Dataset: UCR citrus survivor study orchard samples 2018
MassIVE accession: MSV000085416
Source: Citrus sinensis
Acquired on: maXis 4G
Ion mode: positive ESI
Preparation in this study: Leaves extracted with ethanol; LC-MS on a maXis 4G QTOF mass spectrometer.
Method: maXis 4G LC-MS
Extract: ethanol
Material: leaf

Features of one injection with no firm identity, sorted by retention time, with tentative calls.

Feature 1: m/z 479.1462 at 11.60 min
251.0677 100 C14H12NaO3+
252.0711 23
269.0866 18
123.0449 12 C7H7O2+
477.3967 9
237.1095 8
477.3547 6
225.0586 5
244.1639 5
191.0629 4
194.1059 4
333.2633 4
476.4179 4
179.1490 4
181.0834 4
193.0808 4
256.9132 4
277.1460 4
-> Ion formula probably C28H24NaO6+. Class: Pyrans.

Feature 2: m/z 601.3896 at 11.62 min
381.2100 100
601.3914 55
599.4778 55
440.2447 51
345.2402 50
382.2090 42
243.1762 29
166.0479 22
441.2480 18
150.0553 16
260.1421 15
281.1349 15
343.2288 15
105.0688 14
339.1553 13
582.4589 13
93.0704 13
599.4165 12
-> Low-mass fragments fit 93.0704 C7H9+. Formula: undetermined. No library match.

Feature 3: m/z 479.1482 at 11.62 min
251.0678 100 C14H12NaO3+
269.0823 23
252.0717 18
477.2165 11
477.2456 9
351.1746 7 C26H23O+
209.1034 6
202.1801 5
122.0767 5
365.1136 5 C23H18NaO3+
477.3556 5
337.1684 4
391.1694 4
80.9482 4
432.7986 4
271.0737 4 C17H12NaO2+
237.1158 4
223.0928 4
-> Ion formula probably C28H24NaO6+. This scan alone may not settle the call.

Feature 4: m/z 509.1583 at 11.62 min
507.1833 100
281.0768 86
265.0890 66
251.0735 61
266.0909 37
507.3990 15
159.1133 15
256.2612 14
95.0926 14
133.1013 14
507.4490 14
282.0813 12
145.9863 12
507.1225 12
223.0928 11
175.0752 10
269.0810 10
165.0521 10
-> Low-mass fragments fit 133.1013 C10H13+. Formula: undetermined. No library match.

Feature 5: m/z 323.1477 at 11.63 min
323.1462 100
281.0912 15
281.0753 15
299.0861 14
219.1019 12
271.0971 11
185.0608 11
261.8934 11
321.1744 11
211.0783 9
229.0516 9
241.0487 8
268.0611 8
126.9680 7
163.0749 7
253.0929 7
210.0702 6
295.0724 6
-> Formula: undetermined. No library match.

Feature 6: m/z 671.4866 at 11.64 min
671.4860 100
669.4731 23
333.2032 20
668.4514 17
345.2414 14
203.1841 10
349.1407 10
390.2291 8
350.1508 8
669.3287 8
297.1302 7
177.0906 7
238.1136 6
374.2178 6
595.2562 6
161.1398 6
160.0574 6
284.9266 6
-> Low-mass fragments fit 161.1398 C6H17N4O+. Formula: undetermined. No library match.

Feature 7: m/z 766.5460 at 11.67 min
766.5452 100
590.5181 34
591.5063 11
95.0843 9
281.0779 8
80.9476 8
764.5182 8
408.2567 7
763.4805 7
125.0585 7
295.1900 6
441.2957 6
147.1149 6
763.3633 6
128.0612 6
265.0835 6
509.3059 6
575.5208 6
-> Ion formula probably C41H77NNaO10+. This ion alone may not settle the call.

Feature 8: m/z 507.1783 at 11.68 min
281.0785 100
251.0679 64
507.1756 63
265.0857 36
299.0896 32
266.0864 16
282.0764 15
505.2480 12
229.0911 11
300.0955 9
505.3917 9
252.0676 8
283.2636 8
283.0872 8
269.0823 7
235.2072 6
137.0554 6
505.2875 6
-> Formula: undetermined. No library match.

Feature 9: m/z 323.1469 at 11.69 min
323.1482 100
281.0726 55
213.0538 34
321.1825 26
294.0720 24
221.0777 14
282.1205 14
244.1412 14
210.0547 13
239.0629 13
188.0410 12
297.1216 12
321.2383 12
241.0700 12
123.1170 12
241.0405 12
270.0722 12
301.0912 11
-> Low-mass fragments fit 123.1170 C9H15+. Formula: undetermined. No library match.

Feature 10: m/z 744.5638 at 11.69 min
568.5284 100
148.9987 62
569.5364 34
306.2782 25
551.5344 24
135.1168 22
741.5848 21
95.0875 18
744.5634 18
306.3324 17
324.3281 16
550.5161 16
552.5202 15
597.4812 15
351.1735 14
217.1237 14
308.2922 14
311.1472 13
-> Ion formula C41H78NO10+; adduct and structure open. This scan alone may not settle the call.

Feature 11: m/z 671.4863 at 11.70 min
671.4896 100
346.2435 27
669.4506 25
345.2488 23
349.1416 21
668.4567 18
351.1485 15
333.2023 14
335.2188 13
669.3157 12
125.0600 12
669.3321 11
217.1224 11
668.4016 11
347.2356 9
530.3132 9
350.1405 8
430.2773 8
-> Low-mass fragments fit 125.0600 C7H9O2+. Formula: undetermined. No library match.

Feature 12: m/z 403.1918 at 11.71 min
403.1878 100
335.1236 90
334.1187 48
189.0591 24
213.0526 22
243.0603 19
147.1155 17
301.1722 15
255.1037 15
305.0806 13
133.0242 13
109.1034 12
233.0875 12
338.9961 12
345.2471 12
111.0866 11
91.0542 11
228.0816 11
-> Low-mass fragments fit 91.0542 C7H7+. Formula: undetermined. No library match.

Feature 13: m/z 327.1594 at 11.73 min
327.1606 100 C20H23O4+ (precursor)
239.0708 17 C15H11O3+ loss of C5H12O
271.0959 17 C16H15O4+ loss of C4H8
285.1129 12 C17H17O4+ loss of C3H6
297.1109 9 C18H17O4+ loss of C2H6
259.0940 7
213.0560 5
253.0882 5
227.0692 4 C14H11O3+
217.0490 4 C12H9O4+
211.0769 4
241.0519 3
255.0661 3 C15H11O4+ loss of C5H12
137.0568 3
243.0591 3
261.8993 3
272.1020 3
256.0690 2
-> C20H23O4+; most likely C20H22O4 as [M+H]+. No structure assigned. This scan alone may not settle the call.
Possible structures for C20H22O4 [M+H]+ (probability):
  Dentatin, C=CC(C)(C)c1c2c(c(OC)c3ccc(=O)oc13)C=CC(C)(C)O2, p=0.22
  C=CCc1cc(O)c(O)c(-c2cc(CC=C)cc(OC)c2OC)c1, p=0.08
  Dehydrodieugenol, C=CCc1cc(OC)c(O)c(-c2cc(CC=C)cc(OC)c2O)c1, p=0.07
  C=CCc1cc(OC)c(O)c(-c2cc(CC=C)c(O)c(OC)c2)c1, p=0.07
  C=CCc1cc(O)c(-c2c(O)cc(CC=C)cc2OC)c(OC)c1, p=0.03
  something else, p=0.53

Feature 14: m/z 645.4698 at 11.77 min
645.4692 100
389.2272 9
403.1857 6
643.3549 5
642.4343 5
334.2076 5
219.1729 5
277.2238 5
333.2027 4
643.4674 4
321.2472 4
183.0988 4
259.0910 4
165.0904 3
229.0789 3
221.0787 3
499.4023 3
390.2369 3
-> Ion formula C37H66NaO7+; adduct and structure open. This scan alone may not settle the call.

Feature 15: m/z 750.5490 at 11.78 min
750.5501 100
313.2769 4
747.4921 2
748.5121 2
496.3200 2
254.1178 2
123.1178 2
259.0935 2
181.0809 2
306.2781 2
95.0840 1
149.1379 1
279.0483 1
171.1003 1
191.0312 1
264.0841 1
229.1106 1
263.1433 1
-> Ion formula C41H77NNaO9+; adduct and structure open. This ion alone may not settle the call.

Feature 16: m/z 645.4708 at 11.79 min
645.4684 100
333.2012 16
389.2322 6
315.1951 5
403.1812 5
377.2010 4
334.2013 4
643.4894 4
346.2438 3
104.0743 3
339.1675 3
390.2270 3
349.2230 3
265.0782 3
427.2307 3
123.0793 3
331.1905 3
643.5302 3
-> Ion formula C37H66NaO7+; adduct and structure open. This scan alone may not settle the call.

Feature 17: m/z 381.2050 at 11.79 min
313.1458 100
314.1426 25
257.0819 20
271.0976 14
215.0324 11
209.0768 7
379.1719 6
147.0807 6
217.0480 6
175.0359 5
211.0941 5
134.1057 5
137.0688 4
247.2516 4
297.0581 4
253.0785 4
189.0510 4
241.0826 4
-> Ion formula probably C22H30NaO4+. This scan alone may not settle the call.

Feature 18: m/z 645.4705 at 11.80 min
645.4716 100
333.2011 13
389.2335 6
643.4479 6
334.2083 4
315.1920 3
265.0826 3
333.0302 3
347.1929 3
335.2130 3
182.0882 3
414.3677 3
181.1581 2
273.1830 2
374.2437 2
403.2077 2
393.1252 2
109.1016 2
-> Ion formula probably C37H66NaO7+. This scan alone may not settle the call.

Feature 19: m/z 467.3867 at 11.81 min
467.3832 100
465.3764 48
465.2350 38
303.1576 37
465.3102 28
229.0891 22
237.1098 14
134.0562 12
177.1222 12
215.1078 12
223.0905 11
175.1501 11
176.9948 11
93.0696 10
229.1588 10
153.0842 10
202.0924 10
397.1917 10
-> Low-mass fragments fit 93.0696 C7H9+. Formula: undetermined. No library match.

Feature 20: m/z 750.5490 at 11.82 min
750.5492 100 C41H77NNaO9+ (precursor)
496.3219 3 C25H47NNaO7+
320.2565 2 C18H35NNaO2+
185.0417 2 C6H10NaO5+
497.3279 1
748.5385 1
748.4969 1
570.4868 1 C35H65NNaO3+
588.4824 1 C33H66NO7+
121.0271 1
119.0857 1 C9H11+
203.0719 1 C15H9N+•
448.4580 1
443.2333 1
747.4941 1
393.9705 1
521.8818 1
493.1211 1
-> Tentatively the lipid HexCer 35:2;O3 (C41H77NO9, [M+Na]+).

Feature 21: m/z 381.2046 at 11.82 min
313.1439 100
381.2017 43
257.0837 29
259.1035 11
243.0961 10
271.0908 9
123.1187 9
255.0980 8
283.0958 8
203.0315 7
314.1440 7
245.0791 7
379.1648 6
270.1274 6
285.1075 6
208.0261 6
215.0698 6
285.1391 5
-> Ion formula probably C22H30NaO4+. This scan alone may not settle the call.

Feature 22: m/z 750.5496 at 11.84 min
750.5504 100 C41H77NNaO9+ (precursor)
496.3244 2
148.9998 1
185.0460 1
748.4885 1
748.5356 1
747.4828 1
121.0295 1
320.2544 1 C18H35NNaO2+
573.4858 1
419.2413 1 C22H36NaO6+
306.2815 1
-> C41H77NNaO9+; most likely C41H77NO9 as [M+Na]+. No structure assigned. This ion alone may not settle the call.

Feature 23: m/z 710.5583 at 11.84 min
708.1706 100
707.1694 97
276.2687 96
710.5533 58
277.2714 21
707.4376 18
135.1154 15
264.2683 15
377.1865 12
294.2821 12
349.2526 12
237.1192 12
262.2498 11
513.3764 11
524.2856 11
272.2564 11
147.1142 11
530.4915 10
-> Ion formula probably C41H76NO8+.

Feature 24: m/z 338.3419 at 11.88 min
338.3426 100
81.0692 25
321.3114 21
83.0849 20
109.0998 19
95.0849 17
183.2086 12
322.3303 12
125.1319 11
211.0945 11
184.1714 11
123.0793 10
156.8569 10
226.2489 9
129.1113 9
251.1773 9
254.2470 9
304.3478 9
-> Ion formula C22H44NO+; adduct and structure open.

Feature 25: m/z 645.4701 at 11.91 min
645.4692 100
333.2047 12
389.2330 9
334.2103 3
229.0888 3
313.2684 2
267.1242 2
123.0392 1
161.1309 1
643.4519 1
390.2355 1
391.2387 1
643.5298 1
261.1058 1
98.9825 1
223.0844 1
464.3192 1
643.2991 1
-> Ion formula probably C37H66NaO7+. This scan alone may not settle the call.
